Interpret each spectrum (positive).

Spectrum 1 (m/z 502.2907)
459.247	100 C21H41NaO7P+ (loss of C2H5N)
339.288	41
460.251	28
340.295	23
195.005	20
461.257	16
502.285	15 C23H46NNaO7P+ (precursor)
93.071	13
140.067	13 C5H11NNaO2+
149.082	12 C6H13O4+
269.207	12
363.296	12
379.278	11
97.063	11
ID: Tentatively the lipid LPE 18:1 (C23H46NO7P, [M+Na]+). tR 6.9 min.

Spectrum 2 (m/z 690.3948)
184.074	100
393.263	16 C23H37O5+
631.331	13
479.330	12 C28H48O4P+
313.271	11
335.219	9
322.278	8
377.291	8 C20H41O6+
184.105	8
543.404	8
185.075	8
464.142	7
169.089	7
363.245	7
ID: Tentatively the lipid PC 26:4;O3 (C34H60NO11P, [M+H]+). This scan alone may not settle the call. tR 7.0 min.

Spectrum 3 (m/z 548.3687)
184.074	100
124.999	14 C2H6O4P+
408.318	13
185.078	11
349.230	10
389.306	9 C25H41O3+
407.320	8
333.272	7
322.266	7
286.915	7
186.088	7
371.301	7
269.204	6
123.117	6 C9H15+
ID: Tentatively the lipid LPC 20:2 or its isomer PC O-20:2 (C28H54NO7P, [M+H]+). tR 7.1 min.

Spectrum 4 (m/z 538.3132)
397.296	100 C23H41O5+
85.029	32 C4H5O2+
398.296	31
123.120	16
283.283	15
239.234	13
397.360	11
140.070	10 C7H10NO2+
141.163	10 C10H21+
95.089	10
313.278	10 C22H35N+•
314.269	10 C18H36NO3+
221.219	9
127.147	9
ID: Likely the lipid PE 20:1;O (C25H48NO9P, [M+H]+). tR 7.1 min.

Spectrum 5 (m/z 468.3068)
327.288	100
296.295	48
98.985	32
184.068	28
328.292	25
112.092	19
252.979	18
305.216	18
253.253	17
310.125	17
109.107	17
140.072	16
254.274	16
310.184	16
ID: Best ion formula, uncertain: C22H47NO7P+. tR 7.1 min.

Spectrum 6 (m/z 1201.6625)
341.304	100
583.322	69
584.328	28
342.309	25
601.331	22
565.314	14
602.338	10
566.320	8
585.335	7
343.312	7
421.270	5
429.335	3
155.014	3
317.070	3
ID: Best ion formula, uncertain: C54H107O24P2+. Much of the strong signal is not assigned to this ion. tR 7.3 min.

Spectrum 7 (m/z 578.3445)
437.325	100 C26H45O5+
184.075	79
439.303	44 C25H43O6+
99.047	27
438.322	26 C25H44NO5+
124.999	20 C2H6O4P+
393.297	20
313.270	17
294.279	16 C19H36NO+
425.328	15 C25H45O5+
253.153	15
339.287	14 C21H39O3+
265.259	13
217.111	13
ID: Best ion formula, uncertain: C28H53NO9P+. Likely class: Glycerophospholipids. tR 7.4 min.

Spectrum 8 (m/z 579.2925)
301.141	100 C16H22NaO4+
302.142	30
184.074	18
439.311	9
207.788	7
430.815	6
313.266	6
184.103	6
248.814	5
97.075	5
441.342	5
383.197	5 C25H28NaO2+
109.099	5
181.063	5 C11H10NaO+
ID: Best ion formula, uncertain: C32H44NaO8+. tR 7.5 min.

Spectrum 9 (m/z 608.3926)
184.074	100
425.328	33 C25H45O5+
608.385	19 C30H59NO9P+ (precursor)
426.326	9
341.312	9
159.070	8
185.076	7
154.052	7
118.090	6
467.340	6
409.374	6
95.088	6
293.216	6
322.247	6
ID: Best ion formula, uncertain: C30H59NO9P+. This scan alone may not settle the call. tR 7.7 min.

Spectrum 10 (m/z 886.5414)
184.074	100
884.525	14
185.076	12
886.548	12 C46H81NO13P+ (precursor)
868.531	11 C46H79NO12P+ (loss of H2O)
853.568	9
340.289	8
188.100	8
171.129	8
461.162	8
213.059	8 C6H13O8+
323.313	8
186.072	8
816.524	8
ID: Best ion formula, uncertain: C46H81NO13P+. Likely class: Glycerophospholipids. tR 7.7 min.
Structure candidates for C46H80NO13P [M+H]+, most likely first: CCCCCC(O)C=CC1OC(O)CC(O)C1CC=CCCCC(=O)OCC(COP(=O)([O-])OCC[N+](C)(C)C)OC(=O)CCCCCCCCc1oc(CCC)c(C)c1C, p=0.20; CCCCCC(O)C=CC1OC(O)CC(O)C1CC=CCCCC(=O)OC(COC(=O)CCCCCCCCc1oc(CCC)c(C)c1C)COP(=O)([O-])OCC[N+](C)(C)C, p=0.19; CCCCCC(O)C=CC1C(O)CC(O)C1CC(=O)CCCCC(=O)OCC(COP(=O)([O-])OCC[N+](C)(C)C)OC(=O)CCCCCCCCc1oc(CCC)c(C)c1C, p=0.11; CCCCCC(O)C=CC1C(O)CC(O)C1CC(=O)CCCCC(=O)OC(COC(=O)CCCCCCCCc1oc(CCC)c(C)c1C)COP(=O)([O-])OCC[N+](C)(C)C, p=0.07; other, p=0.43

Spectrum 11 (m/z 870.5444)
184.073	100
185.076	25
870.556	21 C46H81NO12P+ (precursor)
867.550	11
853.520	11 C46H78O12P+ (loss of NH3)
382.384	9
342.313	9
142.029	9
168.121	9
109.068	9
591.343	8 C33H52O7P+
854.504	8
837.484	8
86.097	7 C5H12N+
ID: Best ion formula, uncertain: C46H81NO12P+. This scan alone may not settle the call. tR 7.7 min.

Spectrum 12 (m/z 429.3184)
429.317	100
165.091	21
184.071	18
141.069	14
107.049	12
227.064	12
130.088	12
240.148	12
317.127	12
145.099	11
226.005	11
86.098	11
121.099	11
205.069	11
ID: Unassigned. tR 7.8 min.

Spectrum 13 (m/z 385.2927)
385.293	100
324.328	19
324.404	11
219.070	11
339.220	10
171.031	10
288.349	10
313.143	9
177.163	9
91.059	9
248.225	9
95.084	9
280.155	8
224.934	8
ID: Not annotated. tR 7.8 min.

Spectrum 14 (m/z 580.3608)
439.340	100 C26H47O5+
440.345	36
310.312	14 C20H40NO+
173.080	12 C8H13O4+
395.313	10
99.046	9
127.147	9
267.264	8
99.022	7
341.300	6
297.237	5
99.117	5 C7H15+
193.197	5
296.088	5 C10H19NO7P+
ID: Best ion formula, uncertain: C28H55NO9P+. tR 7.9 min.
Structure candidates for C28H54NO9P [M+H]+, most likely first: CCCCCCCC(=O)OC(COC(=O)CCCCCCCCCCCCCCNC(C)=O)COP(=O)(O)O, p=0.08; CCCCCCCCCCCCCCCCCC(=O)NCCOP(=O)(O)OCC(COC(=O)CC)OC(C)=O, p=0.07; CCCCCCCCCCCCCCCCCC(=O)NCCOP(=O)(O)OCC(COC(C)=O)OC(=O)CC, p=0.06; other, p=0.79

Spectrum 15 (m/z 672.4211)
184.074	100
489.351	17 C30H50O3P+
613.350	14 C30H55NaO9P+ (loss of C3H9N)
672.414	9 C33H64NNaO9P+ (precursor)
516.378	7 C26H56NNaO5P+
105.081	7
614.353	6
112.115	6
86.100	6
185.099	6
422.247	6
285.144	6
506.347	5 C27H49NNaO6+
517.379	5
ID: Best ion formula, uncertain: C33H64NNaO9P+. tR 7.9 min.

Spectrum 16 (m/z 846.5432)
184.073	100
846.547	18 C44H81NO12P+ (precursor)
342.304	12
827.532	12 C44H78NO11P+•
844.509	12
826.515	10
828.533	10
829.559	9
825.538	9
440.346	8
313.272	7 C19H37O3+
281.127	7
341.307	6
828.711	6
ID: Best ion formula, uncertain: C44H81NO12P+. This scan alone may not settle the call. tR 7.9 min.

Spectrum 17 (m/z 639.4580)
331.223	100 C19H32NaO3+
332.230	26
184.073	14
155.018	11
354.213	11
79.064	11
166.089	10
339.245	10
345.151	10
362.279	10
416.256	10
157.159	9 C10H21O+
333.184	9
300.676	9
ID: Best ion formula, uncertain: C38H64NaO6+. tR 8.2 min.

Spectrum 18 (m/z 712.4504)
184.074	100
527.371	24
651.357	21
528.382	19
712.457	14 C36H68NNaO9P+ (precursor)
333.209	13 C23H27NO+•
652.358	13
529.382	13 C33H54O3P+
382.180	11
710.449	10
86.105	9
385.181	9
123.020	9
185.078	9
ID: Best ion formula, uncertain: C36H68NNaO9P+. This ion alone may not settle the call. tR 8.4 min.

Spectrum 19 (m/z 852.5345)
184.074	100
852.541	46 C46H79NO11P+ (precursor)
379.282	19 C23H39O4+
185.080	10 C9H13O4+
104.108	8 C5H14NO+
493.329	7
838.545	6
793.463	6 C43H70O11P+ (loss of C3H9N)
341.306	6 C21H41O3+
667.460	6
836.538	6
380.287	5
667.362	5 C35H56O10P+
142.950	5
ID: Best ion formula, uncertain: C46H79NO11P+. tR 8.6 min.
Structure candidates for C46H78NO11P [M+H]+, most likely first: CCCCCC=CCC(O)C=CC=CC=CC(O)CCCC(=O)OC(COC(=O)CCCCCCCCc1oc(CCC)c(C)c1C)COP(=O)([O-])OCC[N+](C)(C)C, p=0.04; CCCCCC=CCC(O)C=CC=CC=CC(O)CCCC(=O)OCC(COP(=O)([O-])OCC[N+](C)(C)C)OC(=O)CCCCCCCCc1oc(CCC)c(C)c1C, p=0.04; CCC=CCC=CCC=CCC=CCCCCC(=O)OC(COC(=O)CCCCCCC1C(=O)CC(O)C1C=CC(O)CCCCC)COP(=O)([O-])OCC[N+](C)(C)C, p=0.03; other, p=0.89

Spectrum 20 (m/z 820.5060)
184.073	100
637.442	39
761.433	38 C40H67NaO10P+ (loss of C3H9N)
379.278	29
820.501	24 C43H76NNaO10P+ (precursor)
467.298	20
519.252	18
185.076	17
636.419	15 C30H64NNaO9P+
759.402	13
762.447	12 C40H68NaO10P+•
634.412	12 C40H59O4P+•
380.278	12
461.248	11 C26H38O5P+
ID: Best ion formula, uncertain: C43H76NNaO10P+. This ion alone may not settle the call. tR 8.7 min.

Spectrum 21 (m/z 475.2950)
251.046	100 C12H12O4P+
363.170	59 C20H28O4P+
307.108	52 C16H20O4P+
308.110	34
252.052	28
473.336	15
157.144	11
131.097	11
459.319	11
122.103	11
161.103	11
171.059	11
297.150	10
197.176	10
ID: Best ion formula, uncertain: C28H44O4P+. Likely class: Organic phosphoric acids and derivatives. tR 8.7 min.
Structure candidates for C28H43O4P [M+H]+, most likely first: CC(C)(C)CC(C)(C)c1ccc(OP(=O)(O)Oc2ccc(C(C)(C)CC(C)(C)C)cc2)cc1, p=0.38; bis(4-tert-butylphenyl) 2-ethylhexyl phosphate, CCCCC(CC)COP(=O)(Oc1ccc(C(C)(C)C)cc1)Oc1ccc(C(C)(C)C)cc1, p=0.05; other, p=0.57

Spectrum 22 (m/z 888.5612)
184.074	100
627.535	57 C41H71O4+
341.307	45 C24H39N+•
628.539	27
506.358	17 C26H53NO6P+
728.468	15 C35H71NO12P+
672.419	15
97.103	14
872.560	14
315.207	13 C17H32O3P+
454.022	13
538.396	13 C27H56NO9+
129.072	12
125.002	12
ID: Best ion formula, uncertain: C46H83NO13P+. tR 8.8 min.

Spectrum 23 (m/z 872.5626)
184.074	100
872.565	18 C46H83NO12P+ (precursor)
184.109	15 C6H19NO3P+
185.079	11
341.303	10 C21H41O3+
115.079	9
313.276	9
854.529	9
186.080	8
693.472	7
798.569	7
837.603	7
342.217	7
143.085	7 C11H11+
ID: Best ion formula, uncertain: C46H83NO12P+. Likely class: Glycerophospholipids. tR 8.9 min.

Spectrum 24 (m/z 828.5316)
184.074	100
649.523	9
773.514	7
828.534	7
185.077	5
647.481	5 C39H68O5P+
341.311	5
549.332	5 C31H50O6P+
506.352	5
573.450	4 C36H61O5+
826.530	4
647.404	4
813.571	4
304.087	4
ID: Best ion formula, uncertain: C44H79NO11P+. This scan alone may not settle the call. tR 9.0 min.
Structure candidates for C44H78NO11P [M+H]+, most likely first: CCCCCC=CCC1C(=CC2OC2CCCC(=O)OC(COC(=O)CCCCCCCCCCCCCCC)COP(=O)([O-])OCC[N+](C)(C)C)C(=O)CC1O, p=0.27; CCC=CCC(O)C=CC1C2CC(OO2)C1CC=CCCCC(=O)OC(COC(=O)CCCCCCCCCCCCCCC)COP(=O)([O-])OCC[N+](C)(C)C, p=0.04; other, p=0.69

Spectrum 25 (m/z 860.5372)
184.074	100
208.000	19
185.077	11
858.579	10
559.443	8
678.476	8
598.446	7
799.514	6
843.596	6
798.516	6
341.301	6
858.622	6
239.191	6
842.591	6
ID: Best ion formula, uncertain: C46H80NNaO10P+. This ion alone may not settle the call. tR 9.1 min.

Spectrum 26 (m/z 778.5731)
184.073	100
387.288	21 C25H39O3+
388.294	16
146.982	12
637.551	10
478.327	10 C24H49NO6P+
389.294	10
392.292	9 C20H43NO4P+
721.473	9
764.516	9
307.297	8
390.301	8 C24H40NO3+
339.292	8
615.486	8
ID: Best ion formula, uncertain: C45H81NO7P+. Likely class: Glycerophospholipids. tR 9.3 min.

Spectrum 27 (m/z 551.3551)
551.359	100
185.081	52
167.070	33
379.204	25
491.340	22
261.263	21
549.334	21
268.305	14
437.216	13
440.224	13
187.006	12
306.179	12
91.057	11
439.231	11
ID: The ion is C29H52NaO8+. This scan alone may not settle the call. tR 9.6 min.

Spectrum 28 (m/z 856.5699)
184.075	100
856.572	25 C46H83NO11P+ (precursor)
305.982	20
104.108	9
208.002	8
185.076	8
284.003	6
537.413	6 C32H57O6+
306.981	6
506.365	5
697.475	5
853.549	5
273.185	5 C18H25O2+
549.487	5 C35H65O4+
ID: Likely formula C46H82NO11P ([M+H]+, ion C46H83NO11P+). tR 9.6 min.

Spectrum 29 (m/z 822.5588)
184.074	100
804.548	17
185.076	16
805.560	8
665.504	7 C43H70O3P+
818.504	7
822.571	6 C46H81NO9P+ (precursor)
806.548	6
819.506	5
679.491	5
379.199	4
697.466	4
86.098	4
666.514	4
ID: Tentatively the lipid PC 38:6;O (C46H80NO9P, [M+H]+). This scan alone may not settle the call. tR 9.7 min.

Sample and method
Organism: Mus musculus
Acquired on: maXis
This injection: sex: female; health: healthy; genotype: specific pathogen free; extract: ethanol-water (9:1); method: extraction ethanol-water (9:1); C18 positive ESI
Data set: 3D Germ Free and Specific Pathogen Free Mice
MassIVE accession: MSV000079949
